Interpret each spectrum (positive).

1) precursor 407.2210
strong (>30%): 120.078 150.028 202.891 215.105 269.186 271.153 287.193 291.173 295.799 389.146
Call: Not annotated.

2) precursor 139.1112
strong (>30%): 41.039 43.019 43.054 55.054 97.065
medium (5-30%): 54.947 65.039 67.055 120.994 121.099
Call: Ion formula C9H15O+; adduct and structure open.

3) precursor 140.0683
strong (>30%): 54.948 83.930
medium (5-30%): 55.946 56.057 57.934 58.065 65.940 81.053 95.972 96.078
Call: Precursor loses CO2 to 96.078. Fragments with one fitting formula: 58.065 C3H8N+.

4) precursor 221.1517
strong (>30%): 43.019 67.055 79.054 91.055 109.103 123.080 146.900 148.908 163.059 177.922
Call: Fragments with one fitting formula: 79.054 C6H7+, 67.055 C5H7+.

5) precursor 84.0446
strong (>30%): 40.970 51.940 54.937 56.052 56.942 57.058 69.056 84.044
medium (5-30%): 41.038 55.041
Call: Best ion formula, uncertain: C4H6NO+. This spectrum alone may not be enough to confirm it. Some main peaks are unassigned, so the spectrum may be mixed.

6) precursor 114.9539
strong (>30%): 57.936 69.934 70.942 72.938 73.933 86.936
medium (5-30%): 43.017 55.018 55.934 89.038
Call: Likely inorganic or metal-containing ion. Confidence 0.80.

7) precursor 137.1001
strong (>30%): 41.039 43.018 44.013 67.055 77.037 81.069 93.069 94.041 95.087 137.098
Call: No annotation.

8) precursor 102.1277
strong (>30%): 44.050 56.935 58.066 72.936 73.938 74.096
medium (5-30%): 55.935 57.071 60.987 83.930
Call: Ion formula C6H16N+; adduct and structure open. A better scan would help confirm this. Some main peaks are unassigned, so the spectrum may be mixed.

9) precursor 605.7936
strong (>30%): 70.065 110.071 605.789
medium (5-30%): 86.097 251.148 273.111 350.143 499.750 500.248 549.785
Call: Fragments with one fitting formula: 86.097 C5H12N+, 70.065 C4H8N+.

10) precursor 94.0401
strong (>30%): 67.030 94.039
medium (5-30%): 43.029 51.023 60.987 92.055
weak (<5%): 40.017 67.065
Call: Best ion formula, uncertain: C4H4N3+. A better scan would help confirm this.

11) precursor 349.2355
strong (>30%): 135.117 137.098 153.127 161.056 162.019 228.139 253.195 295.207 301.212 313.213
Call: Fragments with one fitting formula: 135.117 C10H15+.

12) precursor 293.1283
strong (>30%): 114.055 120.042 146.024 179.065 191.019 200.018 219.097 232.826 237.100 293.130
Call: Fragments with one fitting formula: 114.055 C5H8NO2+.

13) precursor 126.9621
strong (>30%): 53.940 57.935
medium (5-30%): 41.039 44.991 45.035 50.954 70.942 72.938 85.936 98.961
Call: Likely inorganic or metal-containing ion. Confidence 0.80.

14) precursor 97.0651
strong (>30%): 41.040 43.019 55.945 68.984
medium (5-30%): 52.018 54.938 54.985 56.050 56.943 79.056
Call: Best ion formula, uncertain: C6H9O+. This spectrum alone may not be enough to confirm it. Some main peaks are unassigned, so the spectrum may be mixed.

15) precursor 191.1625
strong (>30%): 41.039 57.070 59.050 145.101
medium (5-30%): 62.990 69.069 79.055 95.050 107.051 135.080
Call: Best ion formula, uncertain: C10H23O3+. This spectrum alone may not be enough to confirm it.

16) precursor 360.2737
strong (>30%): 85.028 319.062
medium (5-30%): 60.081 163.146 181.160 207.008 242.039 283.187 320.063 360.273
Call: Ion formula C19H38NO5+; adduct and structure open. Some main peaks are unassigned, so the spectrum may be mixed.

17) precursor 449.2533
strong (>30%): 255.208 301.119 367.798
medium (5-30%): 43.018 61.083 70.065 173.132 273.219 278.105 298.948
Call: Fragments with one fitting formula: 173.132 C13H17+, 70.065 C4H8N+, 43.018 C2H3O+.

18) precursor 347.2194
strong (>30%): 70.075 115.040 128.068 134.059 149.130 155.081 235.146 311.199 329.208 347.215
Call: Precursor loses H2O to 329.208, 2 H2O to 311.199. Fragments with one fitting formula: 155.081 C7H11N2O2+.

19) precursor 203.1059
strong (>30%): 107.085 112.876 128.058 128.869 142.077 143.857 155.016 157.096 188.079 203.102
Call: Fragments with one fitting formula: 107.085 C8H11+.

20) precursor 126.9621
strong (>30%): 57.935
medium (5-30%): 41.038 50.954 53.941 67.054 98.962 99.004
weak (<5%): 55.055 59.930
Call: Likely inorganic or metal-containing ion. Confidence 0.80.

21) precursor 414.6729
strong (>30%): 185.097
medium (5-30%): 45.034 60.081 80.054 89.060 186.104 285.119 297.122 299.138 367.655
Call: Fragments with one fitting formula: 89.060 C4H9O2+, 60.081 C3H10N+, 45.034 C2H5O+.

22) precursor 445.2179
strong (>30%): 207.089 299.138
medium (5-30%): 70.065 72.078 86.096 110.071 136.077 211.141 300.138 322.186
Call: Fragments with one fitting formula: 110.071 C5H8N3+, 86.096 C5H12N+, 70.065 C4H8N+. Formula candidates: C19H30N6NaO5+ 0.22.

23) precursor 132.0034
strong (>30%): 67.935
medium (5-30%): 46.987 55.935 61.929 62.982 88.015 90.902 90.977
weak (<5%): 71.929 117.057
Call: Likely inorganic or metal-containing ion. Confidence 0.80.

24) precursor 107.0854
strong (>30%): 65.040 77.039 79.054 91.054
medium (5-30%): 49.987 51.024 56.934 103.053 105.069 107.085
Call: Best ion formula, uncertain: C8H11+. This spectrum alone may not be enough to confirm it. Confidence 0.70.
Peak formulas, by exact mass: 77.039 = C6H5+ (loss of C2H6); 79.054 = C6H7+ (loss of C2H4); 91.054 = C7H7+ (loss of CH4); 107.085 = C8H11+ precursor

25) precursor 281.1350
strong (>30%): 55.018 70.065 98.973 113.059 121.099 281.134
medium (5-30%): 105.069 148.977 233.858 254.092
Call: Fragments with one fitting formula: 105.069 C8H9+, 70.065 C4H8N+, 55.018 C3H3O+.

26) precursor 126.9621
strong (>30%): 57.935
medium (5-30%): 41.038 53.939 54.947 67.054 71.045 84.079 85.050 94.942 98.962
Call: Likely inorganic or metal-containing ion. Confidence 0.80.

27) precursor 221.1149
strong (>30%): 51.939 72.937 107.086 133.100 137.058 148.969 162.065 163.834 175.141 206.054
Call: Fragments with one fitting formula: 107.086 C8H11+.

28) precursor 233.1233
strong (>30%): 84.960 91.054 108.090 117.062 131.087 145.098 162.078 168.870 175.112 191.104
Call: No annotation.

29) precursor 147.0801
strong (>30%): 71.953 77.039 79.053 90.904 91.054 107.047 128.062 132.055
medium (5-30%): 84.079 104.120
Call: Ion formula C10H11O+; adduct and structure open. Some main peaks are unassigned, so the spectrum may be mixed.

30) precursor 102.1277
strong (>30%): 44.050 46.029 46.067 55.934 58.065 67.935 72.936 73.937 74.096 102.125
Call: Best ion formula, uncertain: C6H16N+. A better scan would help confirm this. Some main peaks are unassigned, so the spectrum may be mixed.

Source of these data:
Organism: Homo sapiens
Acquired on: 6545 Q-TOF LC/MS
Data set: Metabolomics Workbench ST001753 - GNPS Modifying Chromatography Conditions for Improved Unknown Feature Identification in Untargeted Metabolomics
Tags: GNPS
